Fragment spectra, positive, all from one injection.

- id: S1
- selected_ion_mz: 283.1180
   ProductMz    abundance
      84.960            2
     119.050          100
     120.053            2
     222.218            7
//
Ranked ion formulas (unconfirmed): C14H19O6+ (score 0.79, explains 58%). If right, neutral C14H18O6, [M+H]+. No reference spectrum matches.

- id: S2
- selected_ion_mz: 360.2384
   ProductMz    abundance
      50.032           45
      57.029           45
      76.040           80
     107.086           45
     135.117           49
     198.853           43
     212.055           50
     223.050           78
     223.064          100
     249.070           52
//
Tentative composition C18H34NO6+. This ion alone may not settle the call. Much of the strong signal is not assigned to this ion.

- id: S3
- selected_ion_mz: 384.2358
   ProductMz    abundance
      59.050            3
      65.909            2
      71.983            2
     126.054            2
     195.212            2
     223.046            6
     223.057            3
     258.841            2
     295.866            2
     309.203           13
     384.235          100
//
The ion is C18H35NNaO6+. This ion alone may not settle the call.

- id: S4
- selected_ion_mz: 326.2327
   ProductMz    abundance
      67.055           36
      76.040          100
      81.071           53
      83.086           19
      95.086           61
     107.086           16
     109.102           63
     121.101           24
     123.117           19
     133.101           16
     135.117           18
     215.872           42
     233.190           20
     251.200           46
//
A weak lead: FA 16:2;O amide of glycine, C18H31NO4, [M+H]+. Estimated probability 0.69.
Fragment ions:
- 251.200 C16H27O2+ (C2H5NO2 lost)
- 233.190 C16H25O+ (C2H7NO3 lost)
- 135.117 C10H15+
- 133.101 C10H13+
- 123.117 C9H15+
- 121.101 C9H13+
- 109.102 C8H13+
- 107.086 C8H11+
- 95.086 C7H11+
- 83.086 C6H11+
- 81.071 C6H9+
- 76.040 C2H6NO2+
- 67.055 C5H7+

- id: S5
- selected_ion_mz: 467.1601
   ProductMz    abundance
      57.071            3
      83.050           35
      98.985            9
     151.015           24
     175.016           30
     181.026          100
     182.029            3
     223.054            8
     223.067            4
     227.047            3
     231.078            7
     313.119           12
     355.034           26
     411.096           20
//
Tentative composition C19H33O9P2+. Estimated probability 0.51.
Fragment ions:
- 181.026 C5H10O5P+
- 175.016 C6H8O4P+
- 151.015 C4H8O4P+
- 98.985 H4O4P+
- 83.050 C5H7O+

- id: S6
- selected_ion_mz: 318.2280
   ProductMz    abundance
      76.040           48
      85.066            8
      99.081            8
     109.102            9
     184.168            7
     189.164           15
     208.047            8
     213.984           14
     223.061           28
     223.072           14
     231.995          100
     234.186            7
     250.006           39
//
Fragments with one fitting formula: 109.102 C8H13+, 85.066 C5H9O+, 76.040 C2H6NO2+. No confident formula. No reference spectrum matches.

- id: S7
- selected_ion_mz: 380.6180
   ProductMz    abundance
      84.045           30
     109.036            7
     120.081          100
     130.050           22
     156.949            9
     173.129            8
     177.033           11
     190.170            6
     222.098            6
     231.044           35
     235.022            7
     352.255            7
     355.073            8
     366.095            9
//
Fragments with one fitting formula: 173.129 C8H17N2O2+, 130.050 C5H8NO3+, 120.081 C8H10N+, 84.045 C4H6NO+. No confident formula. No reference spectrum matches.

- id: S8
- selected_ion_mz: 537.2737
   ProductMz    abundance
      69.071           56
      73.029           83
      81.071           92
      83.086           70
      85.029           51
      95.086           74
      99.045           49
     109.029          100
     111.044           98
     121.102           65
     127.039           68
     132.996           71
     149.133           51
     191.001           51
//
Fragments with one fitting formula: 149.133 C11H17+, 127.039 C6H7O3+, 121.102 C9H13+, 111.044 C6H7O2+, 109.029 C6H5O2+, 99.045 C5H7O2+, 95.086 C7H11+, 85.029 C4H5O2+, 83.086 C6H11+, 81.071 C6H9+, 73.029 C3H5O2+, 69.071 C5H9+. No confident formula. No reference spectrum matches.

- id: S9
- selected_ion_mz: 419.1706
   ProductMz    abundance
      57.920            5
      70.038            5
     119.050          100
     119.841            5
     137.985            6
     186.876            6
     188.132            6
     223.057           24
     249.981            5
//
Tentative composition C22H27O8+. Estimated probability 0.51.
Fragment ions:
- 119.050 C8H7O+
Structure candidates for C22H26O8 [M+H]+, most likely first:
- 13% Cc1ccc(C(=O)Oc2ccc(CCOC3OC(CO)C(O)C(O)C3O)cc2)cc1
- 87% not listed

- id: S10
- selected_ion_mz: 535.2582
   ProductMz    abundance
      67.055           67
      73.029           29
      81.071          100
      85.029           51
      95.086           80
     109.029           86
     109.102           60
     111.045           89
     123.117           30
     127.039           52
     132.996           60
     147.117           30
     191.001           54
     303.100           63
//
Fragments with one fitting formula: 147.117 C11H15+, 127.039 C6H7O3+, 123.117 C9H15+, 111.045 C6H7O2+, 109.102 C8H13+, 109.029 C6H5O2+, 95.086 C7H11+, 85.029 C4H5O2+, 81.071 C6H9+, 73.029 C3H5O2+, 67.055 C5H7+. Ranked ion formulas (unconfirmed): C26H39N4O6S+ (score 0.12, explains 91%). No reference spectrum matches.

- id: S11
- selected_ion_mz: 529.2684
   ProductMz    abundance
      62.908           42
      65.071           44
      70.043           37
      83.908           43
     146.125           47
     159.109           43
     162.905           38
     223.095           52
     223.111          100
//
Tentative composition C23H45O11S+. This ion alone may not settle the call. Much of the strong signal is not assigned to this ion.

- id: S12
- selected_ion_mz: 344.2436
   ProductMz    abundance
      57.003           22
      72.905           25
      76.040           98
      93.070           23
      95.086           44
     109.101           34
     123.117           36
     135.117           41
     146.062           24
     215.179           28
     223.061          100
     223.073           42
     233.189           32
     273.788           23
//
Tentative composition C18H34NO5+.

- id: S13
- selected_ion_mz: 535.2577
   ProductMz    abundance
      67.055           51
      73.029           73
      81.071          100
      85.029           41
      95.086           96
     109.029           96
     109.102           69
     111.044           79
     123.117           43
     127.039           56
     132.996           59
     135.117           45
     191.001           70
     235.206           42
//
Fragments with one fitting formula: 135.117 C10H15+, 127.039 C6H7O3+, 123.117 C9H15+, 111.044 C6H7O2+, 109.102 C8H13+, 109.029 C6H5O2+, 95.086 C7H11+, 85.029 C4H5O2+, 81.071 C6H9+, 73.029 C3H5O2+, 67.055 C5H7+. Ranked ion formulas (unconfirmed): C25H43O10S+ (score 0.15, explains 96%). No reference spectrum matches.

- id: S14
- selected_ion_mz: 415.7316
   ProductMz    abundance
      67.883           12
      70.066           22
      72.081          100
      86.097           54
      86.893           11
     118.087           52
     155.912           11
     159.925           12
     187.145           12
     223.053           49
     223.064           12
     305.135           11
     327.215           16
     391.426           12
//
Fragments with one fitting formula: 118.087 C5H12NO2+, 86.097 C5H12N+, 72.081 C4H10N+, 70.066 C4H8N+. No confident formula. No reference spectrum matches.

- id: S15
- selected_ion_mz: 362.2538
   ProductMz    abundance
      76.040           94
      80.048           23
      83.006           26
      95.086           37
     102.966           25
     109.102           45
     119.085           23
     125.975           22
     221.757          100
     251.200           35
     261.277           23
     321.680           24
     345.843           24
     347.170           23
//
Tentative composition C18H36NO6+.
